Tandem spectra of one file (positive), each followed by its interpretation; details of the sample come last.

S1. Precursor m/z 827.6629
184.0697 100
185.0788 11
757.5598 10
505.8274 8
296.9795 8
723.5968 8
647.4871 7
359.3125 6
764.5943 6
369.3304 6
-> Best ion formula, uncertain: C47H92N2O7P+. RT = 627 s

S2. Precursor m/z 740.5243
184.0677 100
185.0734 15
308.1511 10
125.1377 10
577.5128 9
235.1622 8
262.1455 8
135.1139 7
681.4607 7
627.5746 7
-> Best ion formula, uncertain: C41H75NO8P+. Some main peaks are unassigned, so the spectrum may be mixed. RT = 672 s

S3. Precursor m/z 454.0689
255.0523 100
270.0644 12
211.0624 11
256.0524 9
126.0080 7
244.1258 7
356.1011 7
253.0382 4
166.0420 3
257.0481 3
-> Best ion formula, uncertain: C13H20N5O9S2+. RT = 38 s.
Assigned peaks: 356.1011 C13H18N5O5S+ (H2O4S lost)
Structure candidates for C13H19N5O9S2 [M+H]+, most likely first: SQ 26, CC(NS(=O)(=O)O)C(NC(=O)C(=NOC(C)(C)C(=O)O)c1csc(N)n1)C(=O)O, p=0.49; something else, p=0.51

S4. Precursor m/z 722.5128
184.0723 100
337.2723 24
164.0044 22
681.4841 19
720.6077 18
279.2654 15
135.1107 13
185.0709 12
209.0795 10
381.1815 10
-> Best ion formula, uncertain: C41H73NO7P+. Likely class: Glycerophospholipids. RT = 701 s.
Assigned peaks: 209.0795 C11H13O4+; 279.2654 C19H35O+; 337.2723 C21H37O3+; 681.4841 C39H70O7P+ (C2H3N lost)

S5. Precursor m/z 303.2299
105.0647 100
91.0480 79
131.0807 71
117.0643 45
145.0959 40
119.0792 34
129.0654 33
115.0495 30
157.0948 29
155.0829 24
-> Best ion formula, uncertain: C20H31O2+. Some main peaks are unassigned, so the spectrum may be mixed. RT = 428 s

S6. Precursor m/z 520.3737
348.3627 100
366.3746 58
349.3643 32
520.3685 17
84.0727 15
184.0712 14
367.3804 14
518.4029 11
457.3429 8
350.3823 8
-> Likely the lipid LPE O-22:2 (C27H54NO6P, [M+H]+). RT = 504 s.
Assigned peaks: 348.3627 C24H46N+ (C3H9O6P lost); 366.3746 C24H48NO+ (C3H7O5P lost); 457.3429 C26H50O4P+ (CH5NO2 lost); 520.3685 precursor

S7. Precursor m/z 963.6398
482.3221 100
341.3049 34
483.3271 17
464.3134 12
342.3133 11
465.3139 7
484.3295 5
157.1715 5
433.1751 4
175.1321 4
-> Best ion formula, uncertain: C46H97N2O14P2+. A better scan would help confirm this. RT = 439 s.
Assigned peaks: 342.3133 C24H40N+

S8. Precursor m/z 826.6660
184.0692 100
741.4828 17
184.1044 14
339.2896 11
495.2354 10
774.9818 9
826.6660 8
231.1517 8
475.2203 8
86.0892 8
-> Best ion formula, uncertain: C48H93NO7P+. RT = 409 s

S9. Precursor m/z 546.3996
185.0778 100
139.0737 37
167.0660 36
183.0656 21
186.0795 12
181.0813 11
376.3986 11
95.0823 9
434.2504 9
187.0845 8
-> Best ion formula, uncertain: C29H56NO8+. This ion alone may not settle the call. Some main peaks are unassigned, so the spectrum may be mixed. RT = 565 s

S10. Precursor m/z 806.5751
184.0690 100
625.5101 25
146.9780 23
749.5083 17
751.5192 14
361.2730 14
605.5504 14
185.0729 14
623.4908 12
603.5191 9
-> Best ion formula, uncertain: C46H81NO8P+. A better scan would help confirm this. RT = 505 s

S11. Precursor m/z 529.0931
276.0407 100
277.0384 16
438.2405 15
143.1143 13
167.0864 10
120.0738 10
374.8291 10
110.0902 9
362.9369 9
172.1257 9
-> Likely formula C10H11N3O3S ([2M+Na]+, ion C20H22N6NaO6S2+). This ion alone may not settle the call. RT = 224 s

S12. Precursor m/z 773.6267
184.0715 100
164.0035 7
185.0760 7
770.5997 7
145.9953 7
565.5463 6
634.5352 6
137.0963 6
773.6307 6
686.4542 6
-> A weak lead: PC O-36:2, C44H86NO7P, [M+H]+. The selected precursor is its M+1 isotope peak. RT = 760 s

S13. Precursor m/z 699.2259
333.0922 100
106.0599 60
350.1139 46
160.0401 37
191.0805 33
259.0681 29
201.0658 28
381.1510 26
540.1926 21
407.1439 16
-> Best ion formula, uncertain: C32H39N6O8S2+. RT = 261 s.
Assigned peaks: 160.0401 C9H6NO2+; 191.0805 C10H11N2O2+
Structure candidates, most likely first: CC1(C)SC(C(NC(=O)C(N)c2ccccc2)C(=O)NC(C(=O)NC2C(=O)N3C2SC(C)(C)C3C(=O)O)c2ccccc2)NC1C(=O)O as [M+H]+, p=0.30; Ampicillin, CC1(C)SC2C(NC(=O)C(N)c3ccccc3)C(=O)N2C1C(=O)O as [2M+H]+, p=0.26; something else, p=0.44

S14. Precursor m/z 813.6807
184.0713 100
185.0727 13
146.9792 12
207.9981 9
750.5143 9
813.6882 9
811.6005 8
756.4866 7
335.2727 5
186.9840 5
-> Likely formula C47H93N2O6P ([M+H]+, ion C47H94N2O6P+). Likely class: Sphingolipids. RT = 659 s.
Assigned peaks: 207.9981 C5H7NO6P+; 813.6882 precursor

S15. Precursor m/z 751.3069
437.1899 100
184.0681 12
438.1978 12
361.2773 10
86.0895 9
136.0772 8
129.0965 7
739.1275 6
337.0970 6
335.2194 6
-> Ranked ion formulas (unconfirmed): C40H51N2O8S2+ 0.27. RT = 365 s

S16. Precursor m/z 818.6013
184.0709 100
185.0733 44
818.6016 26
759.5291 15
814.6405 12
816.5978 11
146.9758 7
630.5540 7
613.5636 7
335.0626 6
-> Best ion formula, uncertain: C48H85NO7P+. Likely class: Glycerophospholipids. RT = 621 s.
Assigned peaks: 759.5291 C45H76O7P+ (C3H9N lost)

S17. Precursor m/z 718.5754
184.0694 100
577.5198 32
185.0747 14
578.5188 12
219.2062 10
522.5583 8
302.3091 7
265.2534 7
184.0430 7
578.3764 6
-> The ion is C40H81NO7P+. RT = 670 s

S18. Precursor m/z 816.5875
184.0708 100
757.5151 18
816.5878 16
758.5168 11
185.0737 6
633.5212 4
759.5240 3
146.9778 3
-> Best ion formula, uncertain: C46H84NNaO7P+. Likely class: Glycerophospholipids. RT = 511 s.
Assigned peaks: 757.5151 C43H75NaO7P+ (C3H9N lost); 816.5878 precursor

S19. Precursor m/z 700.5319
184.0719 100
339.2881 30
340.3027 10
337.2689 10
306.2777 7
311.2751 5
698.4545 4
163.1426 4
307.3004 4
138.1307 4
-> Likely formula C39H74NO7P ([M+H]+, ion C39H75NO7P+). RT = 616 s.
Assigned peaks: 306.2777 C20H36NO+; 311.2751 C23H35+; 339.2881 C21H39O3+

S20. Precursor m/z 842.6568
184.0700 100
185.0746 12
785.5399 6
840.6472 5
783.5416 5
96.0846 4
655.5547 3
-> Best ion formula, uncertain: C48H93NO8P+. RT = 566 s

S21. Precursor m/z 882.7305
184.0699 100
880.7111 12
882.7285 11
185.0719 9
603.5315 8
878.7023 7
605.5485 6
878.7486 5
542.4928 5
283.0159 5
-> Best ion formula, uncertain: C52H101NO7P+. RT = 545 s

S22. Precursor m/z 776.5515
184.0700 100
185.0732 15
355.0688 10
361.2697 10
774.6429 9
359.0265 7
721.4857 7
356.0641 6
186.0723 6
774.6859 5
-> Best ion formula, uncertain: C45H79NO7P+. A better scan would help confirm this. RT = 642 s

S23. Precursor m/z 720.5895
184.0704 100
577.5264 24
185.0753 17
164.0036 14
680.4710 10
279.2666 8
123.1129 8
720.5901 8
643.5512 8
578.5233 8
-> The ion is C40H83NO7P+. RT = 718 s

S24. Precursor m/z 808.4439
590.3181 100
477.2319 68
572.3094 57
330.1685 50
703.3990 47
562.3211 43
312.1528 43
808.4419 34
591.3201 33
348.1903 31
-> Likely formula C38H61N7O12 ([M+H]+, ion C38H62N7O12+). RT = 254 s.
Assigned peaks: 703.3990 C35H55N6O9+ (C3H7NO3 lost); 808.4419 precursor

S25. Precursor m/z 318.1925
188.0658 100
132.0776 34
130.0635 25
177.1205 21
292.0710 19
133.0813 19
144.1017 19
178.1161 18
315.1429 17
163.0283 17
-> Best ion formula, uncertain: C15H28NO6+. This spectrum alone may not be enough to confirm it. Some main peaks are unassigned, so the spectrum may be mixed. RT = 208 s

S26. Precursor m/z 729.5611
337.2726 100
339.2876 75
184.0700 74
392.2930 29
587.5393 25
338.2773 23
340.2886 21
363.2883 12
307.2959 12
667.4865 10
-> The ion is C41H79NO7P+. Likely class: Glycerophospholipids. The selected precursor is its M+1 isotope peak. RT = 567 s

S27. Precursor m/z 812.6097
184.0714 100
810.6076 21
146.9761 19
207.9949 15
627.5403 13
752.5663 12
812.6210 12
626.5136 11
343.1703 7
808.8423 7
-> Likely formula C46H86NO8P ([M+H]+, ion C46H87NO8P+). Likely class: Glycerophospholipids. A better scan would help confirm this. RT = 725 s.
Assigned peaks: 343.1703 C24H23O2+; 626.5136 C33H73NO7P+ (C13H14O lost); 812.6210 precursor

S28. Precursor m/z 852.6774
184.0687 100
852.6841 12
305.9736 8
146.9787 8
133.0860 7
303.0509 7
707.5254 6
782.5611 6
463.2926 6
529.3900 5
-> Best ion formula, uncertain: C50H95NO7P+. A better scan would help confirm this. Some main peaks are unassigned, so the spectrum may be mixed. RT = 628 s

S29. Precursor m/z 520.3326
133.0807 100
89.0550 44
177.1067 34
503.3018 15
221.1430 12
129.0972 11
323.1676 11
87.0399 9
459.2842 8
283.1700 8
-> The ion is C22H50NO12+. A better scan would help confirm this. Some main peaks are unassigned, so the spectrum may be mixed. RT = 198 s

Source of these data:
Organism or sample type: Homo sapiens
MS platform: maXis
Method: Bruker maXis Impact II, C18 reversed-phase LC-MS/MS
Extract: ethyl acetate and methanol
Clinical group: cystic fibrosis
Material: sputum
Data set: Longitudinal CF Sputum Samples
Accession: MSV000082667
